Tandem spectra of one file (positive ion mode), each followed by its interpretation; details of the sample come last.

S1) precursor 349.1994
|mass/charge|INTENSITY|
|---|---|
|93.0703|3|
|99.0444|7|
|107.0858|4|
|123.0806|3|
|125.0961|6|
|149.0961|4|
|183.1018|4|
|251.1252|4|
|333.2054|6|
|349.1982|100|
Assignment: Small ions: 107.0858 C8H11+, 99.0444 C5H7O2+, 93.0703 C7H9+. Candidate ion formulas, none certain: C20H29O5+ (90% of fragment height). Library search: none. Elutes at 223 s.

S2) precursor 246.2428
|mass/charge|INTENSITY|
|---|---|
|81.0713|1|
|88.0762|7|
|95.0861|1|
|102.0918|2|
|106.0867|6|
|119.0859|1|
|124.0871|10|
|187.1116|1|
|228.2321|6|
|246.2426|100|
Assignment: The ion is C14H32NO2+. Estimated probability 0.97. Elutes at 224 s.
Peak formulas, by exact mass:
246.2426 C14H32NO2+ (precursor)
228.2321 C14H30NO+ (H2O lost)
95.0861 C7H11+

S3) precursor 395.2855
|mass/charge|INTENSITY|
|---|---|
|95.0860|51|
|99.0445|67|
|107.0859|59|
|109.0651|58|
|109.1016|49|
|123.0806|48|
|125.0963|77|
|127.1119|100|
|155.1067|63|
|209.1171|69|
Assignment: Small ions: 155.1067 C9H15O2+, 127.1119 C8H15O+, 109.1016 C8H13+, 109.0651 C7H9O+, 107.0859 C8H11+, 99.0445 C5H7O2+, 95.0860 C7H11+. No confident formula. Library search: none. Elutes at 224 s.

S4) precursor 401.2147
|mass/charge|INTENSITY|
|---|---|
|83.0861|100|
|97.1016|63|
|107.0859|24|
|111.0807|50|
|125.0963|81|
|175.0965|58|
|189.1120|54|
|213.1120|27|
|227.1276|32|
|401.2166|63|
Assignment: Tentative composition C20H33O8+. Estimated probability 0.70. Elutes at 224 s.
Peak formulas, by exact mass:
401.2166 C20H33O8+ (precursor)
227.1276 C12H19O4+
213.1120 C11H17O4+
189.1120 C9H17O4+
175.0965 C8H15O4+
111.0807 C7H11O+
107.0859 C8H11+
97.1016 C7H13+
83.0861 C6H11+

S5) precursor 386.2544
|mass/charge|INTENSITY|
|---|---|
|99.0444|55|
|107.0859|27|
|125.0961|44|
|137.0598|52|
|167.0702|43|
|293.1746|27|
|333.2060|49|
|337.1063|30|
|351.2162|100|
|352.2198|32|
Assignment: The ion is C20H36NO6+. A better scan would help confirm this. Estimated probability 0.90. Elutes at 225 s.
Peak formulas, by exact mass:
351.2162 C20H31O5+ (H2O + NH3 lost)
333.2060 C20H29O4+ (2 H2O + NH3 lost)
293.1746 C17H25O4+ (C3H11NO2 lost)
167.0702 C9H11O3+
137.0598 C8H9O2+
107.0859 C8H11+
99.0444 C5H7O2+

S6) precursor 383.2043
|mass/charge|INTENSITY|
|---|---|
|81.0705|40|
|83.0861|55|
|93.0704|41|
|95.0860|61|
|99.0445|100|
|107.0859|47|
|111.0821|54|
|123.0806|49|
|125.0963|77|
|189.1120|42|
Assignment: Small ions: 107.0859 C8H11+, 99.0445 C5H7O2+, 95.0860 C7H11+, 93.0704 C7H9+, 83.0861 C6H11+, 81.0705 C6H9+. No confident formula. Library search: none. Elutes at 225 s.

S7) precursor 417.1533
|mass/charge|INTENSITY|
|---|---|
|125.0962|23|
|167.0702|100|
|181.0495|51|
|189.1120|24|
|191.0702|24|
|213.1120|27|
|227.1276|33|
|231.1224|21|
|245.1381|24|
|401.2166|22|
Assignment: Tentative composition C22H25O8+. Estimated probability 0.76. Elutes at 227 s.
Peak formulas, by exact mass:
231.1224 C11H19O5+
227.1276 C12H19O4+
213.1120 C11H17O4+
191.0702 C11H11O3+
189.1120 C9H17O4+
181.0495 C9H9O4+
167.0702 C9H11O3+

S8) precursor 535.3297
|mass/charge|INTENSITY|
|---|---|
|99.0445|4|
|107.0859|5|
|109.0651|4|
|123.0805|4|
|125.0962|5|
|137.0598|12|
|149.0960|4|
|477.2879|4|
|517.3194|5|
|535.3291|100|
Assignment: Neutral losses: H2O to 517.3194. Small ions: 109.0651 C7H9O+, 107.0859 C8H11+, 99.0445 C5H7O2+. Candidate ion formulas, none certain: C27H51O8S+ (96% of fragment height); C29H48N2O5P+ (96% of fragment height). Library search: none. Elutes at 227 s.

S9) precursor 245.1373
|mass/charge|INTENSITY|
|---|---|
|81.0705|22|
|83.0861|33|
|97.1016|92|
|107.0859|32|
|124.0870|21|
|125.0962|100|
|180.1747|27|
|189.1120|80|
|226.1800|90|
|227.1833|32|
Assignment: Small ions: 124.0870 C6H10N3+, 107.0859 C8H11+, 97.1016 C7H13+, 83.0861 C6H11+, 81.0705 C6H9+. No confident formula. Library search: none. Elutes at 227 s.

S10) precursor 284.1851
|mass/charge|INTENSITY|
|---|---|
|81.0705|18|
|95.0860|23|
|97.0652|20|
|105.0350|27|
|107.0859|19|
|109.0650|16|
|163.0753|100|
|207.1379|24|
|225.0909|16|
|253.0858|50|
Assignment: C15H26NO4+; most likely C15H22O4 as [M+NH4]+. No structure assigned. Estimated probability 0.81. Elutes at 227 s.
Peak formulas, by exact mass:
207.1379 C13H19O2+ (C2H7NO2 lost)
109.0650 C7H9O+
107.0859 C8H11+
97.0652 C6H9O+
95.0860 C7H11+
81.0705 C6H9+

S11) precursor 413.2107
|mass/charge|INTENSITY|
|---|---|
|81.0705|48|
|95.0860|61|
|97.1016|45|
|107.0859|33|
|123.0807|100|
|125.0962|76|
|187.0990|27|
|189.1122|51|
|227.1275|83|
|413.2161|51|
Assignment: Small ions: 107.0859 C8H11+, 97.1016 C7H13+, 95.0860 C7H11+, 81.0705 C6H9+. Candidate ion formulas, none certain: C20H33N2O5S+ (92% of fragment height). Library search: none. Elutes at 228 s.

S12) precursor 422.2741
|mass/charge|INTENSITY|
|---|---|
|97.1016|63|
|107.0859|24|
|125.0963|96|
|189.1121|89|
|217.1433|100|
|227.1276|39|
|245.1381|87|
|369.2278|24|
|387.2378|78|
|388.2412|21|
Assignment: Tentative composition C20H40NO8+. Elutes at 229 s.
Peak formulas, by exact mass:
387.2378 C20H35O7+ (H2O + NH3 lost)
369.2278 C20H33O6+ (2 H2O + NH3 lost)
245.1381 C12H21O5+
227.1276 C12H19O4+
217.1433 C11H21O4+
189.1121 C9H17O4+
107.0859 C8H11+
97.1016 C7H13+

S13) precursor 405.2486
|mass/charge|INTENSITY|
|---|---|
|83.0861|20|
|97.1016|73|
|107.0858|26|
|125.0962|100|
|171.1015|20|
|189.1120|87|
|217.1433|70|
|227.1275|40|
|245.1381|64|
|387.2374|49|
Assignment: Tentative composition C20H37O8+. Elutes at 229 s.
Peak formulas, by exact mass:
387.2374 C20H35O7+ (H2O lost)
245.1381 C12H21O5+
227.1275 C12H19O4+
217.1433 C11H21O4+
189.1120 C9H17O4+
171.1015 C9H15O3+
107.0858 C8H11+
97.1016 C7H13+
83.0861 C6H11+

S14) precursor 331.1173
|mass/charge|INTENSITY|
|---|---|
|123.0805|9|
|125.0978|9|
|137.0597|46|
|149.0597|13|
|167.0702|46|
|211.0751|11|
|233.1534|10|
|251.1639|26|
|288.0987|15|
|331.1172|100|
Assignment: C18H19O6+; most likely C18H18O6 as [M+H]+. No structure assigned. Estimated probability 0.79. Elutes at 231 s.
Peak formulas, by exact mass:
331.1172 C18H19O6+ (precursor)
288.0987 C16H16O5+•
211.0751 C14H11O2+
167.0702 C9H11O3+
149.0597 C9H9O2+
137.0597 C8H9O2+

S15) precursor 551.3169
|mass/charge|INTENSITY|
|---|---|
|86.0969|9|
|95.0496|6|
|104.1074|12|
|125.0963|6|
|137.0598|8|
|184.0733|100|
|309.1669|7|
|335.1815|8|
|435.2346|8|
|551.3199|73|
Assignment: Small ions: 104.1074 C5H14NO+, 95.0496 C6H7O+, 86.0969 C5H12N+. No confident formula. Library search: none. Elutes at 231 s.

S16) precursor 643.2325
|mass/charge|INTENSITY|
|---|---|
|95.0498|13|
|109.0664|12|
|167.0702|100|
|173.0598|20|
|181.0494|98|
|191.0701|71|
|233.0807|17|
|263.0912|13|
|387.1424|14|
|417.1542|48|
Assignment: Small ions: 95.0498 C6H7O+. No confident formula. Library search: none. Elutes at 231 s.

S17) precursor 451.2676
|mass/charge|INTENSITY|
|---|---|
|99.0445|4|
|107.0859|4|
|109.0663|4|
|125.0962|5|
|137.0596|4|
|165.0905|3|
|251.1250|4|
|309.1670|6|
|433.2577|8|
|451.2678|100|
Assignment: Neutral losses: H2O to 433.2577. Small ions: 107.0859 C8H11+, 99.0445 C5H7O2+. Candidate ion formulas, none certain: C23H40NaO7+ (90% of fragment height). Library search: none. Elutes at 231 s.

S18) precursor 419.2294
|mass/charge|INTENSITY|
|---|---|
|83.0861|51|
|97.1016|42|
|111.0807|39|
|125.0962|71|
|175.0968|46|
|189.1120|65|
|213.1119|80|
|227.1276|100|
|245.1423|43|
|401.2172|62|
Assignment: Tentative composition C20H35O9+. Elutes at 231 s.
Peak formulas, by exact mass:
401.2172 C20H33O8+ (H2O lost)
227.1276 C12H19O4+
213.1119 C11H17O4+
189.1120 C9H17O4+
175.0968 C8H15O4+
111.0807 C7H11O+
97.1016 C7H13+
83.0861 C6H11+

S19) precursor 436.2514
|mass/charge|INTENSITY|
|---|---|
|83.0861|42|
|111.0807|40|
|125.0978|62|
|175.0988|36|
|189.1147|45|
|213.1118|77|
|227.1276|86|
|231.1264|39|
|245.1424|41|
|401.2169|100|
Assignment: Tentative composition C20H38NO9+. Estimated probability 0.85. Elutes at 232 s.
Peak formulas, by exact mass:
401.2169 C20H33O8+ (H2O + NH3 lost)
231.1264 C14H17NO2+•
227.1276 C12H19O4+
213.1118 C11H17O4+
189.1147 C12H15NO+•
175.0988 C11H13NO+•
111.0807 C7H11O+
83.0861 C6H11+

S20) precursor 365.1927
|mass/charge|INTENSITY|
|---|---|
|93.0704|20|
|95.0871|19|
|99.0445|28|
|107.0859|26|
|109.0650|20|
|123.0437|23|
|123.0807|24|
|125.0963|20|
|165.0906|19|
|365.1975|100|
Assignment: Tentative composition C20H29O6+. Estimated probability 0.74. Elutes at 233 s.
Peak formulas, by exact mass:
365.1975 C20H29O6+ (precursor)
165.0906 C10H13O2+
123.0437 C7H7O2+
109.0650 C7H9O+
107.0859 C8H11+
99.0445 C5H7O2+
93.0704 C7H9+

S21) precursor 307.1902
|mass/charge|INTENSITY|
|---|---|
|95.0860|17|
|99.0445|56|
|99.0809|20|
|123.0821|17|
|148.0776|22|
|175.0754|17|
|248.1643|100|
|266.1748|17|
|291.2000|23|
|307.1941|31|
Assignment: Tentative composition C18H27O4+. Estimated probability 0.52. Elutes at 235 s.
Peak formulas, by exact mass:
307.1941 C18H27O4+ (precursor)
175.0754 C11H11O2+
99.0809 C6H11O+
99.0445 C5H7O2+
95.0860 C7H11+

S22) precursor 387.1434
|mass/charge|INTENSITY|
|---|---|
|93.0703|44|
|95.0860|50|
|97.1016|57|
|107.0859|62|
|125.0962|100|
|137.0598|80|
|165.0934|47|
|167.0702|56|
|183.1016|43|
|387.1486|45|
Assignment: Tentative composition C21H23O7+. A better scan would help confirm this. Estimated probability 0.71. Elutes at 236 s.
Peak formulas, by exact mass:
387.1486 C21H23O7+ (precursor)
183.1016 C10H15O3+
167.0702 C9H11O3+
137.0598 C8H9O2+
107.0859 C8H11+
97.1016 C7H13+
95.0860 C7H11+
93.0703 C7H9+

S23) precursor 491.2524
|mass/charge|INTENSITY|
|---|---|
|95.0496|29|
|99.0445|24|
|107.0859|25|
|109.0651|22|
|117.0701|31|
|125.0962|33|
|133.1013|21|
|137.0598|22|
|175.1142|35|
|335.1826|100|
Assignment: Small ions: 117.0701 C9H9+, 109.0651 C7H9O+, 107.0859 C8H11+, 99.0445 C5H7O2+, 95.0496 C6H7O+. No confident formula. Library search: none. Elutes at 236 s.

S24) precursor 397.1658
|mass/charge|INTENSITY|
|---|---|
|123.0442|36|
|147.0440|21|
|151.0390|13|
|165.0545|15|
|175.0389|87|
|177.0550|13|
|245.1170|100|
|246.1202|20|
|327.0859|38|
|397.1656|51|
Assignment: Tentative composition C23H25O6+. Estimated probability 0.68. Elutes at 237 s.
Peak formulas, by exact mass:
397.1656 C23H25O6+ (precursor)
327.0859 C18H15O6+ (C5H10 lost)
245.1170 C15H17O3+
177.0550 C10H9O3+
175.0389 C10H7O3+
165.0545 C9H9O3+
151.0390 C8H7O3+
147.0440 C9H7O2+
123.0442 C7H7O2+

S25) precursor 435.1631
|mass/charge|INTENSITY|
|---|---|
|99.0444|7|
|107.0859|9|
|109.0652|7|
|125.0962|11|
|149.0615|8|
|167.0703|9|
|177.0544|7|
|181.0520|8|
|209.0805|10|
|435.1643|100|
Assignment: Tentative composition C22H27O9+. This ion alone may not settle the call. Estimated probability 0.52. Elutes at 237 s.
Peak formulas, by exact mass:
435.1643 C22H27O9+ (precursor)
209.0805 C11H13O4+
177.0544 C10H9O3+
167.0703 C9H11O3+
109.0652 C7H9O+
107.0859 C8H11+
99.0444 C5H7O2+

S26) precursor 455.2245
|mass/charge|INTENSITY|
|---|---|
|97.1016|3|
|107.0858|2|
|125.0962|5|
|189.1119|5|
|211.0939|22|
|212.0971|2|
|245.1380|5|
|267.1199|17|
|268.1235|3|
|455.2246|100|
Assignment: Tentative composition C21H36NaO9+. Elutes at 239 s.
Peak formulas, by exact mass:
455.2246 C21H36NaO9+ (precursor)
267.1199 C12H20NaO5+
245.1380 C12H21O5+
211.0939 C9H16NaO4+
189.1119 C9H17O4+
107.0858 C8H11+
97.1016 C7H13+

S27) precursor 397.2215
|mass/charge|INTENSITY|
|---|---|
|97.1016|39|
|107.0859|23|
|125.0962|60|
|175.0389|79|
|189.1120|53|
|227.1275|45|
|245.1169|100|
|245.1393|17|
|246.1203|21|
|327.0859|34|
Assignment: Tentative composition C21H33O7+. This ion alone may not settle the call. Estimated probability 0.76. Elutes at 240 s.
Peak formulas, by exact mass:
245.1393 C12H21O5+
227.1275 C12H19O4+
189.1120 C9H17O4+
175.0389 C10H7O3+
107.0859 C8H11+
97.1016 C7H13+

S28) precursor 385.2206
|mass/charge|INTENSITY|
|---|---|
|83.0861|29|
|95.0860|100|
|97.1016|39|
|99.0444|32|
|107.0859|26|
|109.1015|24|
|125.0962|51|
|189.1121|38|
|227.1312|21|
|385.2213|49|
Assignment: Tentative composition C20H33O7+. This ion alone may not settle the call. Estimated probability 0.73. Elutes at 240 s.
Peak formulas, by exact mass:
385.2213 C20H33O7+ (precursor)
189.1121 C9H17O4+
109.1015 C8H13+
107.0859 C8H11+
99.0444 C5H7O2+
97.1016 C7H13+
95.0860 C7H11+
83.0861 C6H11+

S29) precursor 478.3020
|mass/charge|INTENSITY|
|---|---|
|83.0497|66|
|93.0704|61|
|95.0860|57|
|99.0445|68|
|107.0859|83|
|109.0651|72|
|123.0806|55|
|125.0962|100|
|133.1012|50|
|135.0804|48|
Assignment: Tentative composition C23H44NO9+. Estimated probability 0.58. Elutes at 241 s.
Peak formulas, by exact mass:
109.0651 C7H9O+
107.0859 C8H11+
99.0445 C5H7O2+
95.0860 C7H11+
93.0704 C7H9+
83.0497 C5H7O+

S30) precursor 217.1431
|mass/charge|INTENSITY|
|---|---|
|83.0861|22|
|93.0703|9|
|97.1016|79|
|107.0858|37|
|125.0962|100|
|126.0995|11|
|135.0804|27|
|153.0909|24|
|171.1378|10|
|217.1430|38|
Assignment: Tentatively azelaic acid monoethyl ester, CCOC(=O)CCCCCCCC(=O)O (C11H20O4, [M+H]+). Estimated probability 0.55. Elutes at 241 s.
Peak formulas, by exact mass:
217.1430 C11H21O4+ (precursor)
171.1378 C10H19O2+ (CH2O2 lost)
107.0858 C8H11+
97.1016 C7H13+
93.0703 C7H9+
83.0861 C6H11+
Chance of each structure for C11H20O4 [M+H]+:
azelaic acid monoethyl ester, CCOC(=O)CCCCCCCC(=O)O (0.55)
Undecanedioic acid, O=C(O)CCCCCCCCCC(=O)O (0.03)
none of these (0.42)

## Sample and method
Listed for the study as a whole: Homo sapiens, environmental samples
Acquired on: Orbitrap (Q-Exactive)
Preparation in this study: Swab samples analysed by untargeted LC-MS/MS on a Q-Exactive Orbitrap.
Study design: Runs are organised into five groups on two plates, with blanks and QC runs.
Material: swab
